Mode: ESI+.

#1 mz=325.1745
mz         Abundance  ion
96.0850    2.09
105.0412   1.13
122.0690   2.34
124.0712   2.52
126.0963   1.54
136.0786   59.03
137.0820   5.06
138.0936   1.22
140.0708   3.32
152.0517   1.16
153.0712   1.69
156.1053   1.60
157.1015   1.09
163.0882   1.15
164.0726   100.00     C9H10NO2+ (C7H15NO3 lost)
165.0750   6.42
166.0699   1.72
168.1353   1.29
179.0297   1.21
181.0968   1.61
182.0821   11.42      C9H12NO3+ (C7H13NO2 lost)
183.0886   3.03
218.0524   1.13
233.0356   2.50
241.0682   1.25
245.1429   1.65
251.0497   2.15
283.0899   1.09
Which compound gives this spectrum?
Best ion formula, uncertain: C16H25N2O5+. The call may need more than this one scan. Eluted at 184 s.

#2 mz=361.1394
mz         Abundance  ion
119.0898   5.39
137.0658   5.30
179.1022   5.43       C6H15N2O4+ (C12H6O2 lost)
185.1116   7.53
194.0802   7.08       C10H12NO3+ (C8H9NO3 lost)
199.0862   7.30       C12H11N2O+ (C6H10O5 lost)
199.1239   10.51      C13H15N2+ (C5H6O6 lost)
200.0959   9.80
200.1227   5.30
201.1013   10.96      C12H13N2O+ (C6H8O5 lost)
213.1049   23.38      C13H13N2O+ (C5H8O5 lost)
227.0941   10.28      C11H15O5+ (C7H6N2O lost)
227.1180   11.13      C14H15N2O+ (C4H6O5 lost)
228.0891   18.79      C10H14NO5+ (C8H7NO lost)
229.0978   7.61       C13H13N2O2+ (C5H8O4 lost)
241.0958   8.50
242.1051   6.14       C11H16NO5+ (C7H5NO lost)
255.0744   8.77
255.1144   44.26      C15H15N2O2+ (C3H6O4 lost)
256.0606   10.91      C14H10NO4+ (C4H11NO2 lost)
256.1137   12.02
273.1223   100.00     C15H17N2O3+ (C3H4O3 lost)
274.1265   20.65
283.1094   22.49      C16H15N2O3+ (C2H6O3 lost)
301.0854   6.81       C15H13N2O5+ (C3H8O lost)
301.1170   27.12      C16H17N2O4+ (C2H4O2 lost)
302.1243   5.48
315.1647   5.39
What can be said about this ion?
Best ion formula, uncertain: C18H21N2O6+. Eluted at 186 s.

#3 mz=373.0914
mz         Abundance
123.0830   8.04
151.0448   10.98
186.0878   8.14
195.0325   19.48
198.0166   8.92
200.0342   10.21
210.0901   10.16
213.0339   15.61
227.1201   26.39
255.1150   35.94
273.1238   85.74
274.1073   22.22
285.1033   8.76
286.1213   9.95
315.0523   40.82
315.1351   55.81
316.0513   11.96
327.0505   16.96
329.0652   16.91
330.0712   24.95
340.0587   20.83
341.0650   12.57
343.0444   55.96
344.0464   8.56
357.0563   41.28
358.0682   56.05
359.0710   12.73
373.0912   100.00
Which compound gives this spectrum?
Best ion formula, uncertain: C19H17O8+. Eluted at 214 s.

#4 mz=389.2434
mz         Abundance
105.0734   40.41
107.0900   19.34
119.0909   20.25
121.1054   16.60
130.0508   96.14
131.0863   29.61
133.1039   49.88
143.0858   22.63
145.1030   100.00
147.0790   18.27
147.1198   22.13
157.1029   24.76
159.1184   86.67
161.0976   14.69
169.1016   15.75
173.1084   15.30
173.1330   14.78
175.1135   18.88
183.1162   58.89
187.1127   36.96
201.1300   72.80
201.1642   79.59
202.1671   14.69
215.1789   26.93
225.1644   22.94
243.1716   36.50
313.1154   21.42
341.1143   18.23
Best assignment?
By mass alone: 131.0863 C10H11+. Formula: undetermined. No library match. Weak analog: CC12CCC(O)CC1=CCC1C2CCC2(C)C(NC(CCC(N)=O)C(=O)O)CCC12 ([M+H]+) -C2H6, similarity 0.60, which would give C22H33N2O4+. Eluted at 224 s.

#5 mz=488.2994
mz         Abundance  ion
131.0889   19.68
135.0833   35.47
145.1055   20.69
159.0819   15.36      C11H11O+
159.1175   29.49      C12H15+
161.1328   14.93      C12H17+
171.1147   15.43
173.1320   36.13
175.1143   20.12      C12H15O+
175.1514   14.71
183.1177   21.63      C14H15+
184.1239   21.34
185.1299   15.00
187.1462   30.86
193.1587   15.86
194.1259   14.42
199.1532   21.41
203.1454   15.06      C14H19O+
205.1579   12.90
217.1553   14.14      C13H22NaO+
227.1189   15.28
229.1635   15.78
239.1743   15.00
253.1634   13.92      C11H25O6+
359.0822   20.69
373.0899   40.01
486.2843   50.20
488.2957   100.00     C26H43NNaO6+ (precursor)
What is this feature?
Likely formula C26H43NO6 ([M+Na]+, ion C26H43NNaO6+). This ion alone may not settle the call. Eluted at 231 s.

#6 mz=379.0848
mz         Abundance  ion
105.0746   16.98
107.0523   91.21      C4H11OS+
115.0572   7.27       C6H11S+
119.0544   7.81       C5H11OS+
121.0675   19.31
133.0670   100.00
134.0667   12.43
144.1010   9.01
145.0691   24.96      C7H13OS+
146.0737   9.55
149.0621   13.73      C6H13O2S+
149.1001   7.38
159.0847   14.71
161.0621   14.76      C7H13O2S+
181.1022   8.41       C14H13+ (C4H6O7S lost)
187.0055   46.88      C7H7O4S+ (C11H12O3 lost)
193.0509   10.91      C10H9O4+ (C8H10O3S lost)
223.1500   7.70
235.1040   17.42
241.0929   8.62
245.0966   10.31
248.0855   8.90
253.1104   12.76
263.1054   16.27
264.1140   7.38
274.0461   11.77
281.1153   15.84      C18H17O3+ (H2O4S lost)
317.0567   10.36
What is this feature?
Likely formula C18H18O7S ([M+H]+, ion C18H19O7S+). Eluted at 234 s.
Ranked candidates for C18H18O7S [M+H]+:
- 8% Enterolactone 3'-sulfate, O=C1OCC(Cc2cccc(O)c2)C1Cc1cccc(OS(=O)(=O)O)c1
- 5% Enterolactone 3''-sulfate, O=C1OCC(Cc2cccc(OS(=O)(=O)O)c2)C1Cc1cccc(O)c1
- 87% other

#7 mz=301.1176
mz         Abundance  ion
105.0742   9.02
107.0924   5.41
168.0812   6.14       C12H10N+ (C4H7NO4 lost)
182.1005   6.44
184.1046   5.15
197.0732   6.95       C12H9N2O+ (C4H8O3 lost)
198.0706   6.22
199.0950   7.89
199.1247   11.34      C13H15N2+ (C3H2O4 lost)
200.1078   5.39       C13H14NO+ (C3H3NO3 lost)
210.0905   26.61      C14H12NO+ (C2H5NO3 lost)
211.0834   8.43
212.0975   16.27
213.0702   5.87
213.1065   15.43
225.0646   5.06       C13H9N2O2+ (C3H8O2 lost)
226.0825   5.04
227.0851   33.45
227.1190   69.38      C14H15N2O+ (C2H2O3 lost)
228.1234   12.39
238.0841   7.22
239.0800   10.31      C14H11N2O2+ (C2H6O2 lost)
240.0869   21.81
241.0919   16.37
242.1044   9.29
254.1080   5.49
255.1133   100.00     C15H15N2O2+ (CH2O2 lost)
256.1143   15.65
What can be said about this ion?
Likely formula C16H16N2O4 ([M+H]+, ion C16H17N2O4+). Eluted at 243 s.

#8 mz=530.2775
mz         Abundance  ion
107.0882   19.24
133.1019   21.08      C10H13+
135.1188   31.52      C10H15+
145.1023   19.85      C11H13+
147.1170   27.49      C11H15+
159.1187   23.66      C12H15+
161.1360   26.86      C9H21S+
185.1348   20.39
187.1502   25.95
201.1651   35.52      C15H21+
211.1507   23.60
213.1638   34.91      C16H21+
215.1799   54.30      C16H23+
225.1638   17.77      C17H21+
227.1787   27.22      C17H23+
229.1600   31.45      C16H21O+
231.1763   19.81
243.1727   18.68      C17H23O+
297.2186   22.07
309.2523   21.35
321.2547   67.48
322.2578   22.44
337.2506   21.37      C24H33O+ (C2H11NO7S lost)
339.2665   89.21      C24H35O+ (C2H9NO7S lost)
340.2688   27.25
414.2976   100.00
415.3055   31.59      C23H43O6+ (C3HNO2S lost)
419.2201   20.31
What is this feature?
Tentatively glycodeoxycholic acid 3-sulfate, CC(CCC(=O)NCC(=O)O)C1CCC2C3CCC4CC(OS(=O)(=O)O)CCC4(C)C3CC(O)C12C (C26H43NO8S, [M+H]+). Eluted at 262 s.
Ranked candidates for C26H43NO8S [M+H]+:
- 54% glycodeoxycholic acid 3-sulfate, CC(CCC(=O)NCC(=O)O)C1CCC2C3CCC4CC(OS(=O)(=O)O)CCC4(C)C3CC(O)C12C
- 9% CC(CCC(=O)NCC(=O)O)C1CCC2C3C(O)CC4CC(OS(=O)(=O)O)CCC4(C)C3CCC12C
- 5% glycochenodeoxycholic acid 7-sulfate, CC(CCC(=O)NCC(=O)O)C1CCC2C3C(OS(=O)(=O)O)CC4CC(O)CCC4(C)C3CCC12C
- 32% other

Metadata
Source given for the study: animalia
Mass spectrometer: maXis
Preparation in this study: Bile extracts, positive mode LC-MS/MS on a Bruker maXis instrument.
Method: positive mode LC-MS/MS, maXis
Material: bile
Dataset: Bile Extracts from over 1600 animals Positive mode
Keywords: Bile Acids, Animals, Bile Salts
Accession: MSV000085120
